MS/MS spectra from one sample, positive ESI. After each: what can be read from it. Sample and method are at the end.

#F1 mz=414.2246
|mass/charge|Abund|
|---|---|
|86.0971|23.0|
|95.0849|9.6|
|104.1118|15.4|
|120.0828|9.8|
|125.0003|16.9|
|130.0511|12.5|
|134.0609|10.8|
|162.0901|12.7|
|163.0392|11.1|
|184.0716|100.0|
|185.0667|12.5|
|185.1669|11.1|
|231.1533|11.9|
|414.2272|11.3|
Ion formula probably C17H37NO8P+. This scan alone may not settle the call. RT 202 s.

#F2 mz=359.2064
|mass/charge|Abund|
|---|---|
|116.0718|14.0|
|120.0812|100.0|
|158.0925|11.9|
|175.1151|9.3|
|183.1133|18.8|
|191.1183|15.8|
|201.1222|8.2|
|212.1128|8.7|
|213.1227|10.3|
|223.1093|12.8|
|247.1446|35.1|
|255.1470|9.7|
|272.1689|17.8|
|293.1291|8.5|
Fragments with one fitting formula: 120.0812 C8H10N+. Formula: undetermined. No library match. RT 203 s.

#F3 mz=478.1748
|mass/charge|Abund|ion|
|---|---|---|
|106.0666|87.5||
|107.0686|13.8||
|114.0375|17.3|C5H8NS+|
|129.0671|15.7||
|160.0435|100.0||
|162.0564|25.3||
|174.0565|18.3||
|189.0690|50.5||
|189.1037|19.0||
|216.1103|74.7||
|217.0965|73.3|C12H13N2O2+|
|234.1248|14.9|C14H18O3+•|
|245.0916|22.2||
|460.1658|21.0|C21H26N5O5S+ (loss of H2O)|
Ion formula probably C21H28N5O6S+. (p = 0.58). RT 204 s.

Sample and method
Organism: Mus musculus
MS platform: maXis
Preparation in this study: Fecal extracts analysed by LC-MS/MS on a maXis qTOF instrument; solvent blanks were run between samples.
Sample: method: maXis qTOF, LC-MS/MS; time: week 2, t=0; treatment: antibiotics (ampicillin, vancomycin, neomycin, metronidazole) and bile acid gavage; material: feces
Project: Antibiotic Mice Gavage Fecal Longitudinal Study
